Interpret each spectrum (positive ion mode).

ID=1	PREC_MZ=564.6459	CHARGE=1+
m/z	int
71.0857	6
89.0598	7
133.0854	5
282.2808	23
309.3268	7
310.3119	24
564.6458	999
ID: Low-mass fragments fit 89.0598 C4H9O2+, 71.0857 C5H11+. Retention 447 s. Collision energy 30.

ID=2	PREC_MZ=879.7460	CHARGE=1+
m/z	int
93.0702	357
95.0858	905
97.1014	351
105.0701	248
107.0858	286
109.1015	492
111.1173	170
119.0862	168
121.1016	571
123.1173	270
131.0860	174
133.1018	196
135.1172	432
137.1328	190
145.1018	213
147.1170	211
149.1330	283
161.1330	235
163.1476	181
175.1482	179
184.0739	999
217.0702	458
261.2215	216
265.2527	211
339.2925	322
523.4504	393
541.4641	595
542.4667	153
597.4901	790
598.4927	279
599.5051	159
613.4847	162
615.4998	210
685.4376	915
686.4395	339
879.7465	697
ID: Low-mass fragments fit 161.1330 C12H17+, 149.1330 C11H17+, 147.1170 C11H15+, 145.1018 C11H13+, 137.1328 C10H17+, 135.1172 C10H15+, 133.1018 C10H13+, 131.0860 C10H11+, 123.1173 C9H15+, 121.1016 C9H13+, 119.0862 C9H11+, 111.1173 C8H15+, 109.1015 C8H13+, 107.0858 C8H11+, 105.0701 C8H9+, 97.1014 C7H13+, 95.0858 C7H11+, 93.0702 C7H9+. Retention 419 s. Collision energy 30.

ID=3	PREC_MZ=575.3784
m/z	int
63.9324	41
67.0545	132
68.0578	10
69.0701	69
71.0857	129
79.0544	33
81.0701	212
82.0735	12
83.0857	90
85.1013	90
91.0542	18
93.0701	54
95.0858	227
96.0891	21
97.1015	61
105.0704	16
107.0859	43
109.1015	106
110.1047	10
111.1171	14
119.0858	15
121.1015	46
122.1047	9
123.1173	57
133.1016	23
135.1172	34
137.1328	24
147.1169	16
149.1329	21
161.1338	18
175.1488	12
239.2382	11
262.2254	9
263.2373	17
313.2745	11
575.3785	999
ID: Likely CCCCCCCCCCCC(=O)OCCOCCOCCOCCOCCOCCOCCOCCO or a close isomer (C28H56O10, [M+Na]+). Likely class: Fatty Acyls. Another ion of the same compound would help confirm this. Confidence 0.71. Retention 412 s. Collision energy 30.
Fragment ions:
  67.0545 = C5H7+
  69.0701 = C5H9+
  71.0857 = C5H11+
  79.0544 = C6H7+
  81.0701 = C6H9+
  83.0857 = C6H11+
  85.1013 = C6H13+
  91.0542 = C7H7+
  93.0701 = C7H9+
  95.0858 = C7H11+
  97.1015 = C7H13+
  105.0704 = C8H9+
  107.0859 = C8H11+
  109.1015 = C8H13+
  111.1171 = C8H15+
  119.0858 = C9H11+
  121.1015 = C9H13+
  123.1173 = C9H15+
  133.1016 = C10H13+
  135.1172 = C10H15+
  137.1328 = C10H17+
  147.1169 = C11H15+
  149.1329 = C11H17+
  161.1338 = C12H17+
  175.1488 = C13H19+
  239.2382 = C16H31O+
  263.2373 = C18H31O+
  313.2745 = C19H37O3+
  575.3785 = precursor

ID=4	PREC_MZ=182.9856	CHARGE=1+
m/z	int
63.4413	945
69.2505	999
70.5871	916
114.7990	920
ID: Reads as inorganic or metal-containing ion. A better scan would help confirm this. Confidence 0.78. Retention 450 s. Collision energy 30.

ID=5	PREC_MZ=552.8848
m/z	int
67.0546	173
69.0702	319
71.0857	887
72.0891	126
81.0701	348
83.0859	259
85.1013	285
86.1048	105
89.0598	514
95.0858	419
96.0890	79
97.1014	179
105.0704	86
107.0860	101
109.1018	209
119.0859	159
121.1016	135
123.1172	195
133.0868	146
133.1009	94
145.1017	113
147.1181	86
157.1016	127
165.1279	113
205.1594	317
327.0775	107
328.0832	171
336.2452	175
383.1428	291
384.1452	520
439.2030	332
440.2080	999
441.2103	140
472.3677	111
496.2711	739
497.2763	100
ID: Low-mass fragments fit 165.1279 C11H17O+, 157.1016 C12H13+, 145.1017 C11H13+, 123.1172 C9H15+, 121.1016 C9H13+, 119.0859 C9H11+, 109.1018 C8H13+, 107.0860 C8H11+, 105.0704 C8H9+, 97.1014 C7H13+, 95.0858 C7H11+, 89.0598 C4H9O2+, 85.1013 C6H13+, 83.0859 C6H11+, 81.0701 C6H9+, 71.0857 C5H11+, 69.0702 C5H9+, 67.0546 C5H7+. The spectrum may be mixed. Retention 430 s. Collision energy 30.

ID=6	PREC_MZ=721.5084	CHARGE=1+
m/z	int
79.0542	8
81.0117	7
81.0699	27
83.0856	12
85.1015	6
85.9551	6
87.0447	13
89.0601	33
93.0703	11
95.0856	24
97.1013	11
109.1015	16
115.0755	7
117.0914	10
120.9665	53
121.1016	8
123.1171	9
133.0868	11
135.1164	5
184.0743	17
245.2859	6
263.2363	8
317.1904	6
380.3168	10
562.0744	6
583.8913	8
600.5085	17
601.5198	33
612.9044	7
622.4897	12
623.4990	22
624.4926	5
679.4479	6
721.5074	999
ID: Low-mass fragments fit 123.1171 C9H15+, 121.1016 C9H13+, 117.0914 C6H13O2+, 115.0755 C6H11O2+, 109.1015 C8H13+, 97.1013 C7H13+, 95.0856 C7H11+, 93.0703 C7H9+, 89.0601 C4H9O2+, 87.0447 C4H7O2+, 85.1015 C6H13+, 83.0856 C6H11+, 81.0699 C6H9+, 79.0542 C6H7+. Retention 448 s. Collision energy 30.

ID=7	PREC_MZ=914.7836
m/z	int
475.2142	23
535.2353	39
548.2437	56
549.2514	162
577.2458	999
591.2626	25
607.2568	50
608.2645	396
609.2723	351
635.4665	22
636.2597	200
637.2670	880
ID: Best ion formula, uncertain: C57H104NO7+. Some main peaks are unassigned, so the spectrum may be mixed. The spectrum may be mixed. Retention 446 s. Collision energy 30.

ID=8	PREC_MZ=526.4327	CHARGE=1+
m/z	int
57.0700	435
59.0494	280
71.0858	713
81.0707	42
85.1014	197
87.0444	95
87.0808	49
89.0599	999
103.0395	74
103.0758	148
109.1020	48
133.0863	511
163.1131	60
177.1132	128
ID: [M+NH4]+ of C27H56O8; a weak lead is CCCCCCCCCCCCCOCCOCCOCCOCCOCCOCCOCCO or something close to it. Likely class: Organooxygen compounds. Confidence 0.67. Retention 444 s. Collision energy 30.
Structure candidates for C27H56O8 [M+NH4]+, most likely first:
  CCCCCCCCCCCCCOCCOCCOCCOCCOCCOCCOCCO (0.67)
  CC(C)CCCCCCCCCCOCCOCCOCCOCCOCCOCCOCCO (0.04)
  other (0.29)
Fragment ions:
  57.0700 = C4H9+
  59.0494 = C3H7O+
  71.0858 = C5H11+
  81.0707 = C6H9+
  85.1014 = C6H13+
  87.0444 = C4H7O2+
  87.0808 = C5H11O+
  103.0395 = C4H7O3+
  103.0758 = C5H11O2+
  109.1020 = C8H13+
  163.1131 = C11H15O+

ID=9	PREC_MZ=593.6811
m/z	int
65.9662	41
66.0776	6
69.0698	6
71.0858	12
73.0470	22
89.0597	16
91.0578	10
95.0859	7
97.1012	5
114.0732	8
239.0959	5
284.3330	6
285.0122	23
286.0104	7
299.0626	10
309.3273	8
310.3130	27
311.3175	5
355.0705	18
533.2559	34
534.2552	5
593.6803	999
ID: Low-mass fragments fit 97.1012 C7H13+, 95.0859 C7H11+, 89.0597 C4H9O2+, 71.0858 C5H11+, 69.0698 C5H9+. The spectrum may be mixed. Retention 448 s. Collision energy 30.

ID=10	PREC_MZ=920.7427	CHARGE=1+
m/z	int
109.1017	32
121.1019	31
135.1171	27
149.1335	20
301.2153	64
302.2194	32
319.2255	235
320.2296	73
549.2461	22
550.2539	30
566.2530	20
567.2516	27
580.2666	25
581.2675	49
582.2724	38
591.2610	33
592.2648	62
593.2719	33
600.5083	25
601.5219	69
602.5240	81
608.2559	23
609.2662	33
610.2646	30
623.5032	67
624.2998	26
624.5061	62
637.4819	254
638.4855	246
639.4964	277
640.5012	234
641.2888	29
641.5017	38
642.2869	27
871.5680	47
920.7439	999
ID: Best ion formula, uncertain: C57H100NaO7+. What was isolated is the M+1 isotope of that ion. Retention 447 s. Collision energy 30.

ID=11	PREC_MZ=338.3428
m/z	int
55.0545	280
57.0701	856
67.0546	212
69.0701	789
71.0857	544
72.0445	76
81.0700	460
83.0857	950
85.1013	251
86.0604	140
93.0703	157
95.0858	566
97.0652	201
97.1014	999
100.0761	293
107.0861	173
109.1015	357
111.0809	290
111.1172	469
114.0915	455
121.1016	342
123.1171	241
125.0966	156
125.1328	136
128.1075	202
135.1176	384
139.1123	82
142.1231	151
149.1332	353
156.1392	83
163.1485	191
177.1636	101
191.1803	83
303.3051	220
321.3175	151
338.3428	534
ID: Likely formula C22H43NO ([M+H]+, ion C22H44NO+). Likely class: Fatty Acyls. Confidence 0.94. Retention 442 s. Collision energy 30.
Fragment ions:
  55.0545 = C4H7+
  57.0701 = C4H9+
  67.0546 = C5H7+
  69.0701 = C5H9+
  71.0857 = C5H11+
  72.0445 = C3H6NO+
  81.0700 = C6H9+
  83.0857 = C6H11+
  85.1013 = C6H13+
  86.0604 = C4H8NO+
  93.0703 = C7H9+
  95.0858 = C7H11+
  97.0652 = C6H9O+
  97.1014 = C7H13+
  100.0761 = C5H10NO+
  107.0861 = C8H11+
  109.1015 = C8H13+
  111.0809 = C7H11O+
  111.1172 = C8H15+
  114.0915 = C6H12NO+
  121.1016 = C9H13+
  123.1171 = C9H15+
  125.0966 = C8H13O+
  125.1328 = C9H17+
  128.1075 = C7H14NO+
  135.1176 = C10H15+
  139.1123 = C9H15O+
  142.1231 = C8H16NO+
  149.1332 = C11H17+
  156.1392 = C9H18NO+
  163.1485 = C12H19+
  177.1636 = C13H21+
  303.3051 = C22H39+
  338.3428 = precursor

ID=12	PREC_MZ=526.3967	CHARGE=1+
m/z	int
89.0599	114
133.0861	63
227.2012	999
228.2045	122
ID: [M+NH4]+ of C26H52O9; a weak lead is CCCCCCCCCCCC(=O)OCCOCCOCCOCCOCCOCCOCCO or something close to it. Confidence 0.68. Retention 412 s. Collision energy 30.
Structure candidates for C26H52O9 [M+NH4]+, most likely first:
  CCCCCCCCCCCC(=O)OCCOCCOCCOCCOCCOCCOCCO (0.68)
  other (0.32)
Fragment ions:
  89.0599 = C4H9O2+
  133.0861 = C6H13O3+
  227.2012 = C14H27O2+

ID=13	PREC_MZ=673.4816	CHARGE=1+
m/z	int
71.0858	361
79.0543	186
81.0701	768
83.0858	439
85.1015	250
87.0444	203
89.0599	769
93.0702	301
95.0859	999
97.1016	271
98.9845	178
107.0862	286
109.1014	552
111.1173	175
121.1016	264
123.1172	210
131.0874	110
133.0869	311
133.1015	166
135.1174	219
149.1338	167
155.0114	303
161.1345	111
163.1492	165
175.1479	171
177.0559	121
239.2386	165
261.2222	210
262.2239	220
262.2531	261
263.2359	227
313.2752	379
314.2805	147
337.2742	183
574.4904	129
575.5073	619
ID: Likely formula C37H69O8P ([M+H]+, ion C37H70O8P+). Likely class: Glycerophospholipids. A better scan would help confirm this. Confidence 0.92. Retention 417 s. Collision energy 30.
Fragment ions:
  71.0858 = C5H11+
  79.0543 = C6H7+
  81.0701 = C6H9+
  83.0858 = C6H11+
  85.1015 = C6H13+
  87.0444 = C4H7O2+
  93.0702 = C7H9+
  95.0859 = C7H11+
  97.1016 = C7H13+
  98.9845 = H4O4P+
  107.0862 = C8H11+
  109.1014 = C8H13+
  111.1173 = C8H15+
  121.1016 = C9H13+
  123.1172 = C9H15+
  133.1015 = C10H13+
  135.1174 = C10H15+
  149.1338 = C11H17+
  155.0114 = C3H8O5P+
  163.1492 = C12H19+
  175.1479 = C13H19+
  177.0559 = C10H9O3+
  261.2222 = C18H29O+
  313.2752 = C19H37O3+
  337.2742 = C21H37O3+

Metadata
Mass spectrometer: Thermo Orbitrap Exploris 120
Sample metadata: material: sterilized milk culture; treatment: thermophilic isolate inoculated, 55 C for 48 hours; strain: isolate DR1; group: thermophile; method: positive ion mode; chromatography: Reversed phase; ACQUITY UPLC HSS T3 (150 x 2.1mm,1.8um)
Dataset: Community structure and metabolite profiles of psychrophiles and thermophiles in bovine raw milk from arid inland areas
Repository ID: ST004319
